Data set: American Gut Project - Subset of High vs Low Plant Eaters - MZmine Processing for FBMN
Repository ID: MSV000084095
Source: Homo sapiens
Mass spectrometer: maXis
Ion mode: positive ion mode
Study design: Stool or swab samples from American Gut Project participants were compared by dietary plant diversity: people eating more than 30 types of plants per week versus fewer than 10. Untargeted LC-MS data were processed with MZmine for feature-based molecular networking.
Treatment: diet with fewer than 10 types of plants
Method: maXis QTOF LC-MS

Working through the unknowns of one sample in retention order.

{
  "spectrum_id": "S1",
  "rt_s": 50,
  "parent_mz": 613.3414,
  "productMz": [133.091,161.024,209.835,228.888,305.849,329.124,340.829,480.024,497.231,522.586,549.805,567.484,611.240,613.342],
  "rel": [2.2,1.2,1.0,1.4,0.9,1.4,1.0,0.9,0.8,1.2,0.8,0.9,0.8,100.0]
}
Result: Ion formula probably C26H54NaO14+. This scan alone may not settle the call.

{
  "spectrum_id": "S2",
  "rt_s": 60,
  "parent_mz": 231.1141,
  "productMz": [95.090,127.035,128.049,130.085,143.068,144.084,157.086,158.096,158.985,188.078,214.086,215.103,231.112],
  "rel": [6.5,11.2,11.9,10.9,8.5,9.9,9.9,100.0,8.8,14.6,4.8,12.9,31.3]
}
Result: C13H15N2O2+; most likely C13H14N2O2 as [M+H]+. No structure assigned. This scan alone may not settle the call.
Possible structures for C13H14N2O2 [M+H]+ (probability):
- 0.32 Tetrahydroharman-3-carboxylic acid, CC1NC(C(=O)O)Cc2c1[nH]c1ccccc21
- 0.68 none of these
Peaks:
- 128.049 = C9H6N+
- 158.096 = C11H12N+
- 214.086 = C13H12NO2+
- 231.112 = C13H15N2O2+ precursor

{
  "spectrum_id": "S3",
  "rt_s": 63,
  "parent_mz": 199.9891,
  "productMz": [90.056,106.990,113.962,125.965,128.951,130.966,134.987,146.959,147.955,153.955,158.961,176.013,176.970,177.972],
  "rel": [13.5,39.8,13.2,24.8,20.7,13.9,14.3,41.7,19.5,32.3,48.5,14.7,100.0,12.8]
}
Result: Reads as inorganic or metal-containing ion.

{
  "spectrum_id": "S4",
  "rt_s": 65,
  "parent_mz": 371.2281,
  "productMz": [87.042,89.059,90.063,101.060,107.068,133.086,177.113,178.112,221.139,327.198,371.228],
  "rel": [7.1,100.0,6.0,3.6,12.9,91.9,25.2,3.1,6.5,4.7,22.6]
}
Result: The ion is C16H35O9+. This scan alone may not settle the call.
Peaks:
- 89.059 = C4H9O2+
- 133.086 = C6H13O3+
- 177.113 = C8H17O4+
- 371.228 = C16H35O9+ precursor

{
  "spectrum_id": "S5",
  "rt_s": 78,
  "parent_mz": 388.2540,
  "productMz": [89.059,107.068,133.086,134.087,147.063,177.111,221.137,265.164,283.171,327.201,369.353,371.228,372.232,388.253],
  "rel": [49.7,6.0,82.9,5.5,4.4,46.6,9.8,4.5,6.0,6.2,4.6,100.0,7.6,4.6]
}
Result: Likely Octaethylene glycol, OCCOCCOCCOCCOCCOCCOCCOCCO (C16H34O9, [M+NH4]+). This scan alone may not settle the call.
Possible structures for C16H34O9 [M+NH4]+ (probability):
- 0.78 Octaethylene glycol, OCCOCCOCCOCCOCCOCCOCCOCCO
- 0.22 none of these
Peaks:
- 89.059 = C4H9O2+ from *CCOCCO
- 133.086 = C6H13O3+ from *CCOCCOCCO
- 177.111 = C8H17O4+ from *CCOCCOCCOCCO
- 327.201 = C14H31O8+ from *OCCOCCOCCOCCOCCOCCOCCO
- 371.228 = C16H35O9+
- 388.253 = C16H38NO9+ precursor

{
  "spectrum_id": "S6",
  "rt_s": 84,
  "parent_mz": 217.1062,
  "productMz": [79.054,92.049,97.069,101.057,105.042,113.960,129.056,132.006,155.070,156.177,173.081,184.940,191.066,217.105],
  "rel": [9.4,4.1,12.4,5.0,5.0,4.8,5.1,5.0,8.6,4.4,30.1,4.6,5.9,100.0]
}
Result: Fragments with one fitting formula: 173.081 C8H13O4+, 155.070 C8H11O3+, 92.049 C6H6N+, 79.054 C6H7+.

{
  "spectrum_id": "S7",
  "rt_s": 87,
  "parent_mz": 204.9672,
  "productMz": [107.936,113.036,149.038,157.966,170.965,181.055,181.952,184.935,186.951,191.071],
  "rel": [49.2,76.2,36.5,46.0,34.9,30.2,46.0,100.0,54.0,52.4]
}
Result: Reads as inorganic or metal-containing ion.

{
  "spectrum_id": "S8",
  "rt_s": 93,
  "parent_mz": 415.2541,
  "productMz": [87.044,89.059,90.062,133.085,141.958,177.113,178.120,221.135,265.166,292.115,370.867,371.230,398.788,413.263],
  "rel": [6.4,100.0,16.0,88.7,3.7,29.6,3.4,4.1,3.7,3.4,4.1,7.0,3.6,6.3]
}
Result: Likely Nonaethylene glycol, OCCOCCOCCOCCOCCOCCOCCOCCOCCO (C18H38O10, [M+H]+). This scan alone may not settle the call.
Possible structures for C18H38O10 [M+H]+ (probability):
- 0.77 Nonaethylene glycol, OCCOCCOCCOCCOCCOCCOCCOCCOCCO
- 0.04 OCCOCCOCCOCC(COCCO)COCCOCCOCCO
- 0.03 COCOCOCCCOCOCCCOCOCCCOCCOCCO
- 0.16 none of these
Peaks:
- 87.044 = C4H7O2+
- 89.059 = C4H9O2+ from *CCOCCO
- 133.085 = C6H13O3+ from *CCOCCOCCO

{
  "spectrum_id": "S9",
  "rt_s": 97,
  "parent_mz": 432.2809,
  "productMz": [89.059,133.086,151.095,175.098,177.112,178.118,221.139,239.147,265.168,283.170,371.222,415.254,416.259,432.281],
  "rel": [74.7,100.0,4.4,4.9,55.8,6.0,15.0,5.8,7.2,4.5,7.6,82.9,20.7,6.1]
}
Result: Likely Nonaethylene glycol, OCCOCCOCCOCCOCCOCCOCCOCCOCCO (C18H38O10, [M+NH4]+).
Possible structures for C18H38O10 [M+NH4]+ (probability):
- 0.85 Nonaethylene glycol, OCCOCCOCCOCCOCCOCCOCCOCCOCCO
- 0.15 none of these
Peaks:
- 89.059 = C4H9O2+ from *CCOCCO
- 133.086 = C6H13O3+ from *CCOCCOCCO
- 177.112 = C8H17O4+ from *CCOCCOCCOCCO
- 415.254 = C18H39O10+
- 432.281 = C18H42NO10+ precursor

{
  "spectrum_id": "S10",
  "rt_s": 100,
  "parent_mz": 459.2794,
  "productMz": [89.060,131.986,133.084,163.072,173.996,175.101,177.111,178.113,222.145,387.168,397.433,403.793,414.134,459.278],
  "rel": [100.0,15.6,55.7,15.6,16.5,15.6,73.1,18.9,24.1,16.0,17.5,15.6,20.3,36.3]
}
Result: Likely decaethylene glycol, OCCOCCOCCOCCOCCOCCOCCOCCOCCOCCO (C20H42O11, [M+H]+). Some main peaks are unassigned, so the spectrum may be mixed.

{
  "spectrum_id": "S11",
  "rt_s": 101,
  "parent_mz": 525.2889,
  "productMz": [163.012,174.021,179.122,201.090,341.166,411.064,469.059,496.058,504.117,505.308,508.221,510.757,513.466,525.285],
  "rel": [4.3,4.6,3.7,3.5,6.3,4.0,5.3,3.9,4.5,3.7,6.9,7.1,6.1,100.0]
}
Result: The ion is C22H46NaO12+. Another ion of the same compound would help confirm this.

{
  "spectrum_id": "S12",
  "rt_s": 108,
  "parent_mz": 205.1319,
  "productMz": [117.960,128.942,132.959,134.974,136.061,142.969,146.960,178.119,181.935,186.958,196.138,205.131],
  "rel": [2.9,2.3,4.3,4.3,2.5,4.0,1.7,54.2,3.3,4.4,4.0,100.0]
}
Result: Ion formula probably C10H18N2NaO+. This scan alone may not settle the call.
Peaks:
- 178.119 = C9H17NNaO+
- 205.131 = C10H18N2NaO+ precursor

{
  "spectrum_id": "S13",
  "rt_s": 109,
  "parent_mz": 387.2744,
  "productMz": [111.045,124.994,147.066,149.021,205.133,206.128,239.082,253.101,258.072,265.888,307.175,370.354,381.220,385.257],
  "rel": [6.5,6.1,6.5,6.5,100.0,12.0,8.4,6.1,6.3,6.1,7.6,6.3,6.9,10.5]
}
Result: Ion formula probably C20H36N4NaO2+. This scan alone may not settle the call.
Peaks:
- 147.066 = C7H7N4+
- 205.133 = C12H17N2O+
- 206.128 = C11H16N3O+

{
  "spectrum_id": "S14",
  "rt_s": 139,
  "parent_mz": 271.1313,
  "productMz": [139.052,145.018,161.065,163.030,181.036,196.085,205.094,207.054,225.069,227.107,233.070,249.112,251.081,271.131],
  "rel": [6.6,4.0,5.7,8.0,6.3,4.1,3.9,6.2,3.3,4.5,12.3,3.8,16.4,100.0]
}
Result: Likely calcium adduct ion: CaC9H24N2O3Na+.

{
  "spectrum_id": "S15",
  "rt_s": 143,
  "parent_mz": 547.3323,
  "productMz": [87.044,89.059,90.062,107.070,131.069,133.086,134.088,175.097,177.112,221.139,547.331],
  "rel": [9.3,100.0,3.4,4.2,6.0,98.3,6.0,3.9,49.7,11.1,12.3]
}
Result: Likely dodecaethylene glycol, OCCOCCOCCOCCOCCOCCOCCOCCOCCOCCOCCOCCO (C24H50O13, [M+H]+). Likely class: Organooxygen compounds.
Possible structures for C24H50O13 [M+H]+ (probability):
- 0.71 dodecaethylene glycol, OCCOCCOCCOCCOCCOCCOCCOCCOCCOCCOCCOCCO
- 0.29 none of these
Peaks:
- 87.044 = C4H7O2+
- 89.059 = C4H9O2+ from *CCOCCO
- 107.070 = C4H11O3+ from *OCCOCCO
- 131.069 = C6H11O3+
- 133.086 = C6H13O3+ from *CCOCCOCCO
- 177.112 = C8H17O4+ from *CCOCCOCCOCCO
- 221.139 = C10H21O5+ from *CCOCCOCCOCCOCCO
- 547.331 = C24H51O13+ precursor

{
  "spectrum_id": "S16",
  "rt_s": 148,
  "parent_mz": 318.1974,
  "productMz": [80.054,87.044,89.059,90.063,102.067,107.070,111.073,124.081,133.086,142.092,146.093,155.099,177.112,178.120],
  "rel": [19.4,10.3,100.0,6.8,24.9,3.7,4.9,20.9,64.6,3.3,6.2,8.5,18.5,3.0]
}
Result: Fragments with one fitting formula: 89.059 C4H9O2+, 87.044 C4H7O2+. Often a marker: 89.059 (polyethylene glycol unit); isomers are possible.

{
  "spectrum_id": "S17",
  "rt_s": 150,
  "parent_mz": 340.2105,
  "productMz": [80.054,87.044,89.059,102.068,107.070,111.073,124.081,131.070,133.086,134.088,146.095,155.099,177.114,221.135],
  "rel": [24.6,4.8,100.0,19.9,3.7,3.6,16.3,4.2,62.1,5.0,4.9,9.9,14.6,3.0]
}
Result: Fragments with one fitting formula: 133.086 C6H13O3+, 89.059 C4H9O2+. Often a marker: 133.086 (polyethylene glycol unit), 89.059 (polyethylene glycol unit); isomers are possible.

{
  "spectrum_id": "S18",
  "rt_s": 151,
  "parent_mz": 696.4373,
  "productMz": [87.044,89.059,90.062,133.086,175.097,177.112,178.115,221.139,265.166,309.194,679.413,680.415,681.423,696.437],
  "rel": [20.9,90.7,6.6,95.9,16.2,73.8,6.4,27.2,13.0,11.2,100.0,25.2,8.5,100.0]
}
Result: Likely HO-PEG15-OH, OCCOCCOCCOCCOCCOCCOCCOCCOCCOCCOCCOCCOCCOCCOCCO (C30H62O16, [M+NH4]+). Likely class: Organooxygen compounds.
Possible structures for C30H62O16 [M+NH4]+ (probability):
- 0.75 HO-PEG15-OH, OCCOCCOCCOCCOCCOCCOCCOCCOCCOCCOCCOCCOCCOCCOCCO
- 0.25 none of these
Peaks:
- 87.044 = C4H7O2+
- 89.059 = C4H9O2+ from *CCOCCO
- 133.086 = C6H13O3+ from *CCOCCOCCO
- 177.112 = C8H17O4+ from *CCOCCOCCOCCO
- 265.166 = C15H23NO3+•
- 309.194 = C17H27NO4+•
- 696.437 = C30H66NO16+ precursor

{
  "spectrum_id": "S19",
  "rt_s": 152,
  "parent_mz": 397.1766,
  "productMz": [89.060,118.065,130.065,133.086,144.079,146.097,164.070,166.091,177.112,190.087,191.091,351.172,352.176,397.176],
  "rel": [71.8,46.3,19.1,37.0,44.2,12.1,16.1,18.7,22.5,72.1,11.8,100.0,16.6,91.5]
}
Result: Benazeprilat, O=C(O)CN1C(=O)C(NC(CCc2ccccc2)C(=O)O)CCc2ccccc21 or a close isomer (C22H24N2O5, [M+H]+).
Possible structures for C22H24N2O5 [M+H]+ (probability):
- 0.93 Benazeprilat, O=C(O)CN1C(=O)C(NC(CCc2ccccc2)C(=O)O)CCc2ccccc21
- 0.07 none of these
Peaks:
- 118.065 = C8H8N+
- 130.065 = C9H8N+
- 146.097 = C10H12N+
- 164.070 = C9H10NO2+
- 190.087 = C11H12NO2+
- 397.176 = C22H25N2O5+ precursor

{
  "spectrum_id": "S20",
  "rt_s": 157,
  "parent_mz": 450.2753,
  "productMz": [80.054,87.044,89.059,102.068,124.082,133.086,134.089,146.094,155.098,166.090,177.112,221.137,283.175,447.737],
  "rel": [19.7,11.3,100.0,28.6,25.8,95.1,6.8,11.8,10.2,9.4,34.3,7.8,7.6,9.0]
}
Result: Fragments with one fitting formula: 133.086 C6H13O3+, 89.059 C4H9O2+, 87.044 C4H7O2+. Often a marker: 133.086 (polyethylene glycol unit), 89.059 (polyethylene glycol unit); isomers are possible.

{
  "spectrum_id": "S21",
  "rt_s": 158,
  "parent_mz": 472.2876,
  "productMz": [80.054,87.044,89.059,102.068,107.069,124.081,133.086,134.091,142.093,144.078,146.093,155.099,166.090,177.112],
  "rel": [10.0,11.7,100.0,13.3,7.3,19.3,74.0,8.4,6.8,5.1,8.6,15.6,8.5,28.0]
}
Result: Fragments with one fitting formula: 133.086 C6H13O3+, 107.069 C4H11O3+, 89.059 C4H9O2+, 87.044 C4H7O2+. Often a marker: 133.086 (polyethylene glycol unit), 89.059 (polyethylene glycol unit); isomers are possible.

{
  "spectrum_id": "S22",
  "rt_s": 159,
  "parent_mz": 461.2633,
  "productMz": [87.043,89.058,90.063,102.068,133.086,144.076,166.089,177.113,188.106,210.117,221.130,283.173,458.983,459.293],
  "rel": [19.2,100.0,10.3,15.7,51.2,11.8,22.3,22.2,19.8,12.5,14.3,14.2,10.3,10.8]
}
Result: Fragments with one fitting formula: 133.086 C6H13O3+. Often a marker: 133.086 (polyethylene glycol unit); isomers are possible.

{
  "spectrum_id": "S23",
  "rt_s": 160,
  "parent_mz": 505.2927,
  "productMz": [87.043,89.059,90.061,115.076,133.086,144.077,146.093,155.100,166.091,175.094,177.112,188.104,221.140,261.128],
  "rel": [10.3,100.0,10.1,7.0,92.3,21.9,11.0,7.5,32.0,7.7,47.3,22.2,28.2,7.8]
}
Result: Fragments with one fitting formula: 133.086 C6H13O3+, 115.076 C6H11O2+. Often a marker: 133.086 (polyethylene glycol unit); isomers are possible.

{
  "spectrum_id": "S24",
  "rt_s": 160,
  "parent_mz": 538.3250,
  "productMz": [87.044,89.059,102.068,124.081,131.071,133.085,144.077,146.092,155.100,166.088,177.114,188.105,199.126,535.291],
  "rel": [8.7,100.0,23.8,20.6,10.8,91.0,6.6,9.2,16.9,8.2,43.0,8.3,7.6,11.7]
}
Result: Fragments with one fitting formula: 146.092 C5H12N3O2+, 133.085 C6H13O3+, 131.071 C6H11O3+, 89.059 C4H9O2+, 87.044 C4H7O2+. Often a marker: 133.085 (polyethylene glycol unit), 89.059 (polyethylene glycol unit); isomers are possible.

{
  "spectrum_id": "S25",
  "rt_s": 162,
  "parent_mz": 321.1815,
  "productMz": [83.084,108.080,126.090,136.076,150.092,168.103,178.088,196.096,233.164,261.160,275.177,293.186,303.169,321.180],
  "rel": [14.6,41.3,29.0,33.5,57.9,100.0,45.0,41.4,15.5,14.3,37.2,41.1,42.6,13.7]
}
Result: Ion formula probably C17H25N2O4+. This scan alone may not settle the call.

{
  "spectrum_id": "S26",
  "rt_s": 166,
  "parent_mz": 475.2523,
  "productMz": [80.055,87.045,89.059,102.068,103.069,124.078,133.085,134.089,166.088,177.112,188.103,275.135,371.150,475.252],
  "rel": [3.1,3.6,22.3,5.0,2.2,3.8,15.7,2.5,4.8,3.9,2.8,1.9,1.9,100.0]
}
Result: C21H40NaO10+; most likely C21H40O10 as [M+Na]+. No structure assigned. Another ion of the same compound would help confirm this.
Peaks:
- 87.045 = C4H7O2+
- 89.059 = C4H9O2+
- 133.085 = C6H13O3+
- 177.112 = C8H17O4+
- 475.252 = C21H40NaO10+ precursor

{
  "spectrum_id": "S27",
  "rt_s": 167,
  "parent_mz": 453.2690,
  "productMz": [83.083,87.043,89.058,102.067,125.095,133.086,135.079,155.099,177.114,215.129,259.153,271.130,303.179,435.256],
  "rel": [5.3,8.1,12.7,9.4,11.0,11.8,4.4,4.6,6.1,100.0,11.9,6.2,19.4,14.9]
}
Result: Fragments with one fitting formula: 133.086 C6H13O3+, 87.043 C4H7O2+.

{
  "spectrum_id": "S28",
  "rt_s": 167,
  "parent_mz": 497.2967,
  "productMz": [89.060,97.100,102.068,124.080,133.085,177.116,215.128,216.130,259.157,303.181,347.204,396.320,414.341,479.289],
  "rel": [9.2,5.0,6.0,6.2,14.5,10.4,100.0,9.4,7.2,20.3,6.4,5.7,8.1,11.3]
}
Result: C23H45O11+; most likely C23H44O11 as [M+H]+. No structure assigned. This scan alone may not settle the call.
Possible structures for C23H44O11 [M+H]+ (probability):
- 0.14 O=C(O)CCCCCCCC(=O)OCCOCCOCCOCCOCCOCCOCCO (in silico)
- 0.86 none of these
Peaks:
- 89.060 = C4H9O2+
- 133.085 = C6H13O3+
- 215.128 = C11H19O4+
- 303.181 = C15H27O6+

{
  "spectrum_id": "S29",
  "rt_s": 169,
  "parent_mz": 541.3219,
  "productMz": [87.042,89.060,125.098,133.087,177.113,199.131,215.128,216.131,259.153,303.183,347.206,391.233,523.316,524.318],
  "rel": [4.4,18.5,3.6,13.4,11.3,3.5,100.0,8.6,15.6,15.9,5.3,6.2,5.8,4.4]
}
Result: Ion formula probably C25H49O12+. This scan alone may not settle the call.
Possible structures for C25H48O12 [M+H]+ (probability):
- 0.11 O=C(O)CCCCCCCC(=O)OCCOCCOCCOCCOCCOCCOCCOCCO (in silico)
- 0.89 none of these
Peaks:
- 89.060 = C4H9O2+
- 215.128 = C11H19O4+
- 347.206 = C17H31O7+
- 391.233 = C19H35O8+
